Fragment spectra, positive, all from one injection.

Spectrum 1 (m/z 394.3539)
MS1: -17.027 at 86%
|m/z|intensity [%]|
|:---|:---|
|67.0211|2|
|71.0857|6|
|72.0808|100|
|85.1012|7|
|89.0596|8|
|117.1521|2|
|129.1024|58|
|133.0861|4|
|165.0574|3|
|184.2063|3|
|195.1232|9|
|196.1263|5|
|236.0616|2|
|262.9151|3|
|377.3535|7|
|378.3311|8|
Best ion formula, uncertain: C21H48NO5+. This spectrum alone may not be enough to confirm it. Elutes at 3.7 min. Collision energy 35.
Fragment ions: 195.1232 C8H19O5+ | 85.1012 C6H13+ | 71.0857 C5H11+

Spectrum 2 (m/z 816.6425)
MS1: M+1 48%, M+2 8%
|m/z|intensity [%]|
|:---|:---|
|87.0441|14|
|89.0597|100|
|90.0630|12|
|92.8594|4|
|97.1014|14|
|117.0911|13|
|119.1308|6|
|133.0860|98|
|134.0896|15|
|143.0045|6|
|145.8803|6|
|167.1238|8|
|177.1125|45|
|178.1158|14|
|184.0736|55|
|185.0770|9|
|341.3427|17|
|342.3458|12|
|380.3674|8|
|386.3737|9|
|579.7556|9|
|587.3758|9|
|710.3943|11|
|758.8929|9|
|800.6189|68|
Low-mass fragments fit 133.0860 C6H13O3+, 117.0911 C6H13O2+, 97.1014 C7H13+, 89.0597 C4H9O2+, 87.0441 C4H7O2+. Elutes at 3.7 min. Collision energy 35.

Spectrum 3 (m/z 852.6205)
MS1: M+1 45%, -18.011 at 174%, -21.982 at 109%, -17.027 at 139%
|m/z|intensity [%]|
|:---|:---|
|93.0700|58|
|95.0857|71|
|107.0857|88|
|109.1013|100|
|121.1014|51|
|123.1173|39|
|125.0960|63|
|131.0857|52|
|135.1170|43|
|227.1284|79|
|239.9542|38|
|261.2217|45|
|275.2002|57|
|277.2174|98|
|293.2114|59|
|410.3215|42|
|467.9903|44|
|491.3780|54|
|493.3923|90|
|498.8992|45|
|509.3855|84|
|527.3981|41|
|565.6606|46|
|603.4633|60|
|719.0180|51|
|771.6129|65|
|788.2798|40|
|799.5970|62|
Low-mass fragments fit 131.0857 C10H11+, 125.0960 C8H13O+, 123.1173 C9H15+, 109.1013 C8H13+, 107.0857 C8H11+, 95.0857 C7H11+, 93.0700 C7H9+. Elutes at 3.7 min. Collision energy 35.

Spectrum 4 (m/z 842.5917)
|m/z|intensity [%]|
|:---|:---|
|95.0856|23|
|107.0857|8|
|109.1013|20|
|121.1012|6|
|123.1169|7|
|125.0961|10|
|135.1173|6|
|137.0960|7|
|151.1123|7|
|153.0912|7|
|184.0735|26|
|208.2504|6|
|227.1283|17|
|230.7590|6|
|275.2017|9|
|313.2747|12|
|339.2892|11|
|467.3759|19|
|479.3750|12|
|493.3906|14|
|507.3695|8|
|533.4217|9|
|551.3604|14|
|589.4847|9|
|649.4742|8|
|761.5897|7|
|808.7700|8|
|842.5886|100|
Low-mass fragments fit 151.1123 C10H15O+, 137.0960 C9H13O+, 125.0961 C8H13O+, 123.1169 C9H15+, 109.1013 C8H13+, 107.0857 C8H11+, 95.0856 C7H11+. The spectrum may be mixed. Elutes at 3.7 min. Collision energy 35.

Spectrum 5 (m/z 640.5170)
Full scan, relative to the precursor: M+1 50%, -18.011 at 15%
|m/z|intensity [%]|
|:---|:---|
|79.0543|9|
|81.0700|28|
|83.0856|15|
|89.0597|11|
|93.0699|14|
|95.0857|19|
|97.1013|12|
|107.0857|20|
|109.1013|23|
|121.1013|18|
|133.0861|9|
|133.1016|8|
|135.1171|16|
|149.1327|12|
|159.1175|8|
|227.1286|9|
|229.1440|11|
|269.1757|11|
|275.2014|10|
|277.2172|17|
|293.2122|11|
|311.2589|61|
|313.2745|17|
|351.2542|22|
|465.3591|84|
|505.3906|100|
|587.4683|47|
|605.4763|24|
Best ion formula, uncertain: C37H70NO7+. Elutes at 3.7 min. Collision energy 35.
Fragment ions: 605.4763 C37H65O6+ | 587.4683 C37H63O5+ | 465.3591 C28H49O5+ | 351.2542 C21H35O4+ | 313.2745 C19H37O3+ | 311.2589 C19H35O3+ | 293.2122 C18H29O3+ | 277.2172 C18H29O2+ | 275.2014 C18H27O2+ | 269.1757 C15H25O4+ | 229.1440 C12H21O4+ | 227.1286 C12H19O4+ | 159.1175 C12H15+ | 149.1327 C11H17+ | 133.1016 C10H13+ | 109.1013 C8H13+ | 107.0857 C8H11+ | 97.1013 C7H13+ | 95.0857 C7H11+ | 93.0699 C7H9+ | 83.0856 C6H11+ | 81.0700 C6H9+ | 79.0543 C6H7+

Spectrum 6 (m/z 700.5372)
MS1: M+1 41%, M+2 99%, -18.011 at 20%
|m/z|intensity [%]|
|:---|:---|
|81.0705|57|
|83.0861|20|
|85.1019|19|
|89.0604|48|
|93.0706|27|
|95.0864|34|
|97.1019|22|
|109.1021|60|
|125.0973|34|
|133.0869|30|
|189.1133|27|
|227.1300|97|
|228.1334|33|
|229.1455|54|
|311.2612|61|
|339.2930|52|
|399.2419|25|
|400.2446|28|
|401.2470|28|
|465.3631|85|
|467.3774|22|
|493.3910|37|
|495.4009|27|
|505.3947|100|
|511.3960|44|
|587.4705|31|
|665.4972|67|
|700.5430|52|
Mass differences fit H2O + NH3 to 665.4972. Low-mass fragments fit 97.1019 C7H13+, 93.0706 C7H9+, 89.0604 C4H9O2+, 85.1019 C6H13+, 83.0861 C6H11+, 81.0705 C6H9+. Elutes at 3.7 min. Collision energy 35.

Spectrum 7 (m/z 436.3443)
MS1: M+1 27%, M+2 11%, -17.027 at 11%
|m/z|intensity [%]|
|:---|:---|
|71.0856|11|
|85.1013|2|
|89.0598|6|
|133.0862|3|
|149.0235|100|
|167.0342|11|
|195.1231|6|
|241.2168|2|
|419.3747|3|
Likely formula C26H42O4 ([M+NH4]+, ion C26H46NO4+). Likely class: Benzene and substituted derivatives. Elutes at 3.7 min. Collision energy 35.
Candidates for C26H42O4 [M+NH4]+, with the chance of each: Dinonyl phthalate, CCCCCCCCCOC(=O)c1ccccc1C(=O)OCCCCCCCCC (0.10) | dinonan-2-yl benzene-1,3-dicarboxylate, CCCCCCCC(C)OC(=O)c1cccc(C(=O)OC(C)CCCCCCC)c1 (0.03) | Di(2,6-dimethyl-4-heptyl) phthalate, CC(C)CC(CC(C)C)OC(=O)c1ccccc1C(=O)OC(CC(C)C)CC(C)C (0.03) | something else (0.84)
Fragment ions: 167.0342 C8H7O4+ | 149.0235 C8H5O3+ | 71.0856 C5H11+

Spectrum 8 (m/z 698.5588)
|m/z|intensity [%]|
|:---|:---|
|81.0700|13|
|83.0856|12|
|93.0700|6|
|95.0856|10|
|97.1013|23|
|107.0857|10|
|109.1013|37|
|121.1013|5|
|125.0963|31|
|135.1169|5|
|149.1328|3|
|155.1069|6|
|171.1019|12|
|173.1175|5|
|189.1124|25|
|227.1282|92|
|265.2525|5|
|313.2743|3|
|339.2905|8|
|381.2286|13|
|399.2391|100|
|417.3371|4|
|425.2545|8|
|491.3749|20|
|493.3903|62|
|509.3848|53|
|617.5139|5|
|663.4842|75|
Low-mass fragments fit 171.1019 C9H15O3+, 155.1069 C9H15O2+, 125.0963 C8H13O+, 109.1013 C8H13+, 107.0857 C8H11+, 97.1013 C7H13+, 95.0856 C7H11+, 93.0700 C7H9+, 83.0856 C6H11+, 81.0700 C6H9+. The spectrum may be mixed. Elutes at 3.7 min. Collision energy 35.

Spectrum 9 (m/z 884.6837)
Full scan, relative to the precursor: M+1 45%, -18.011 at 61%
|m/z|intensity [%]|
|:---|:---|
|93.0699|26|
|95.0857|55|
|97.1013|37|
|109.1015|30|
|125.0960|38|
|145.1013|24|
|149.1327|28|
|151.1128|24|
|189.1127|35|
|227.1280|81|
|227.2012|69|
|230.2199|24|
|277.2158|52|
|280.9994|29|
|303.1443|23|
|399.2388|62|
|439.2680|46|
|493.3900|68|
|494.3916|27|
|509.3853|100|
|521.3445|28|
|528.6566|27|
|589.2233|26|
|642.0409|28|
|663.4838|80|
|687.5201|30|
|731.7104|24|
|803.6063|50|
Low-mass fragments fit 149.1327 C11H17+, 145.1013 C11H13+, 125.0960 C8H13O+, 109.1015 C8H13+, 97.1013 C7H13+, 95.0857 C7H11+, 93.0699 C7H9+. Elutes at 3.7 min. Collision energy 35.

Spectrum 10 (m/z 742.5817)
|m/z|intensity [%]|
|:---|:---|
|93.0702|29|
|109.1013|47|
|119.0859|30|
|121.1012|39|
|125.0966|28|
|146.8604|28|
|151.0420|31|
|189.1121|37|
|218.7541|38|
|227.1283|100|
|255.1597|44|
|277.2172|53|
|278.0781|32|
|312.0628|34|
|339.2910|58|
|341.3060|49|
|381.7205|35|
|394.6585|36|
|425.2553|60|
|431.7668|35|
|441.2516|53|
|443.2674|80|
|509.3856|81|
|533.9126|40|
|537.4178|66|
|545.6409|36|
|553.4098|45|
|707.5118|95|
Low-mass fragments fit 125.0966 C8H13O+, 119.0859 C9H11+, 109.1013 C8H13+, 93.0702 C7H9+. The spectrum may be mixed. Elutes at 3.7 min. Collision energy 35.

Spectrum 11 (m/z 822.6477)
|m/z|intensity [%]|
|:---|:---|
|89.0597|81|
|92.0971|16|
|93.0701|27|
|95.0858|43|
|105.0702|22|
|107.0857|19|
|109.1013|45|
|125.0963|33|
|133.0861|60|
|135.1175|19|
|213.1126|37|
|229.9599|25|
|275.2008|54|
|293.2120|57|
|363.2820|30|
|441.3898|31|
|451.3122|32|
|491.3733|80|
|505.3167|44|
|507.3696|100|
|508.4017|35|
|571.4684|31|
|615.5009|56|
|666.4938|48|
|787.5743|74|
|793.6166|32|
Low-mass fragments fit 133.0861 C6H13O3+, 125.0963 C8H13O+, 109.1013 C8H13+, 107.0857 C8H11+, 105.0702 C8H9+, 95.0858 C7H11+, 93.0701 C7H9+, 89.0597 C4H9O2+. The spectrum may be mixed. Elutes at 3.7 min. Collision energy 35.

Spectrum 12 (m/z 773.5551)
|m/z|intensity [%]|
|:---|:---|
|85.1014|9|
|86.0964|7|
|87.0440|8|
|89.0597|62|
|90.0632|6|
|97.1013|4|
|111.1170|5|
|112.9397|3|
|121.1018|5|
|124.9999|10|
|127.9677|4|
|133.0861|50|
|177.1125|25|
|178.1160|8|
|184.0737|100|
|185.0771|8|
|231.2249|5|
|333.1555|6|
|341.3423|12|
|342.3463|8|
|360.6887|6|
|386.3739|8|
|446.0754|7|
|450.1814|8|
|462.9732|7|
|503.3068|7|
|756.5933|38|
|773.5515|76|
Probably PC 34:3;O, C42H78NO9P, as [M+H]+. The selected precursor is its M+1 isotope peak. The spectrum may be mixed. Elutes at 3.7 min. Collision energy 35.

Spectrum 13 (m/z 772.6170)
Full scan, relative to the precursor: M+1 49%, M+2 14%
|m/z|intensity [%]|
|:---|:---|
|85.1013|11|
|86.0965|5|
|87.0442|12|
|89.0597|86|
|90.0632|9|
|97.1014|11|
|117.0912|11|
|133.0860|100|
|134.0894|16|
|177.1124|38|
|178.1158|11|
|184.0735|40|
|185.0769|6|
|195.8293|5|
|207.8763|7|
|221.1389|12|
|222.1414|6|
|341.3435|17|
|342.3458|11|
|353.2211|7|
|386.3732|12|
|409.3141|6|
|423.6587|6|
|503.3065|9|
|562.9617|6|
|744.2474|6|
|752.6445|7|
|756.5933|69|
Low-mass fragments fit 133.0860 C6H13O3+, 117.0912 C6H13O2+, 97.1014 C7H13+, 89.0597 C4H9O2+, 87.0442 C4H7O2+, 85.1013 C6H13+. Elutes at 3.7 min. Collision energy 35.

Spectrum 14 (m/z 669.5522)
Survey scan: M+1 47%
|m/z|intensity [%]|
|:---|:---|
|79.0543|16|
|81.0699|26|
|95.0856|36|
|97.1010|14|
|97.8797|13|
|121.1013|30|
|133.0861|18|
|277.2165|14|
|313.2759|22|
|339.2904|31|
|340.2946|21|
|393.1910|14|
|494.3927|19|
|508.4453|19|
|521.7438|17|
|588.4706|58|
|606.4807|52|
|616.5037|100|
Best ion formula, uncertain: C39H74NO7+. The selected precursor is its M+1 isotope peak. Elutes at 3.7 min. Collision energy 35.

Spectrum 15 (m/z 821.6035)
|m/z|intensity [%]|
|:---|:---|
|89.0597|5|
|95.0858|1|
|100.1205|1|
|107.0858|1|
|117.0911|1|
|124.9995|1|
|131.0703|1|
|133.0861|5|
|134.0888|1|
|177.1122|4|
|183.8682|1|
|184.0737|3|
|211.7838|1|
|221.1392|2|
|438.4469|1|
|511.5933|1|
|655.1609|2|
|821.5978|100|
Low-mass fragments fit 133.0861 C6H13O3+, 131.0703 C6H11O3+, 117.0911 C6H13O2+, 107.0858 C8H11+, 95.0858 C7H11+, 89.0597 C4H9O2+. The spectrum may be mixed. Elutes at 3.7 min. Collision energy 35.

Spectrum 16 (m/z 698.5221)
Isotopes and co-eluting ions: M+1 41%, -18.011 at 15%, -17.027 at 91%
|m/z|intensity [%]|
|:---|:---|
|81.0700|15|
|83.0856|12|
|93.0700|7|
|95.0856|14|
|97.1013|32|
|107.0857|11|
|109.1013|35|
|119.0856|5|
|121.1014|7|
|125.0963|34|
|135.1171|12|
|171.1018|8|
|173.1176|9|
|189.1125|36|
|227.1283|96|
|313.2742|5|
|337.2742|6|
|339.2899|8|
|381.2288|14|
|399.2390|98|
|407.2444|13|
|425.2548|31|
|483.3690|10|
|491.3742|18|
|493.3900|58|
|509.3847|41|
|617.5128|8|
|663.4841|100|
Best ion formula, uncertain: C39H72NO9+. Elutes at 3.8 min. Collision energy 35.
Fragment ions: 663.4841 C39H67O8+ | 509.3847 C30H53O6+ | 493.3900 C30H53O5+ | 491.3742 C30H51O5+ | 483.3690 C28H51O6+ | 425.2548 C23H37O7+ | 399.2390 C21H35O7+ | 381.2288 C21H33O6+ | 339.2899 C21H39O3+ | 337.2742 C21H37O3+ | 313.2742 C19H37O3+ | 227.1283 C12H19O4+ | 189.1125 C9H17O4+ | 173.1176 C9H17O3+ | 171.1018 C9H15O3+ | 125.0963 C8H13O+ | 119.0856 C9H11+ | 109.1013 C8H13+ | 107.0857 C8H11+ | 97.1013 C7H13+ | 95.0856 C7H11+ | 93.0700 C7H9+ | 83.0856 C6H11+ | 81.0700 C6H9+

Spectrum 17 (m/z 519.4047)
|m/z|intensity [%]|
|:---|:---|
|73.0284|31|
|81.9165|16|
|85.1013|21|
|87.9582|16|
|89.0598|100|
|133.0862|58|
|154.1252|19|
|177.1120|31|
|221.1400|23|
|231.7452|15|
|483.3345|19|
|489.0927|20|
Low-mass fragments fit 133.0862 C6H13O3+, 89.0598 C4H9O2+, 85.1013 C6H13+, 73.0284 C3H5O2+. The spectrum may be mixed. Elutes at 3.7 min. Collision energy 35.

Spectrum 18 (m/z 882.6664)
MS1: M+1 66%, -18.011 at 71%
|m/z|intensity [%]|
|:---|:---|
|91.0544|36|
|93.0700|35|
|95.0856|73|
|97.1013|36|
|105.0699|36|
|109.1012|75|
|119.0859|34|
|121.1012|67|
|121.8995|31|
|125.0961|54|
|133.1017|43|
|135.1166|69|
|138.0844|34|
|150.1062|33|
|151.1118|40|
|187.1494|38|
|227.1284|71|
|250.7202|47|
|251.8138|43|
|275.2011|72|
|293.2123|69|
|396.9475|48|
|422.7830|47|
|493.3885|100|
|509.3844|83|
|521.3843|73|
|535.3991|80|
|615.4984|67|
Low-mass fragments fit 151.1118 C10H15O+, 133.1017 C10H13+, 125.0961 C8H13O+, 119.0859 C9H11+, 109.1012 C8H13+, 105.0699 C8H9+, 97.1013 C7H13+, 95.0856 C7H11+, 93.0700 C7H9+, 91.0544 C7H7+. Elutes at 3.7 min. Collision energy 35.

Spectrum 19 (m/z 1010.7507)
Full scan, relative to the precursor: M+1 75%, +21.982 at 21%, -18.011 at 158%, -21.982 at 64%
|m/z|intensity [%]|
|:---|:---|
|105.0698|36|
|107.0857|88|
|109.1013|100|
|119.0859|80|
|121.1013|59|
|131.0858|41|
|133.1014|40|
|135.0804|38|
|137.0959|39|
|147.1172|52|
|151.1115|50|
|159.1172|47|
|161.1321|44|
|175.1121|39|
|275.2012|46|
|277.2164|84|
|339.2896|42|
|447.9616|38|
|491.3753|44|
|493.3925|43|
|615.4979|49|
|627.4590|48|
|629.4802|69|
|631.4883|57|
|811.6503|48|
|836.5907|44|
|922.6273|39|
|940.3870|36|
Low-mass fragments fit 161.1321 C12H17+, 159.1172 C12H15+, 147.1172 C11H15+, 135.0804 C9H11O+, 133.1014 C10H13+, 131.0858 C10H11+, 119.0859 C9H11+, 109.1013 C8H13+, 107.0857 C8H11+, 105.0698 C8H9+. Elutes at 3.8 min. Collision energy 35.

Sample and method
Organism or sample type: Homo sapiens
Instrument: Obitrap ID-X Tribrid
Time: 2-10 days (fresh, pre-placement)
Decomposition stage: Fresh
Method: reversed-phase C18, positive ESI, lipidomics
Material: tibial bone
Clinical group: deceased body donor
Study: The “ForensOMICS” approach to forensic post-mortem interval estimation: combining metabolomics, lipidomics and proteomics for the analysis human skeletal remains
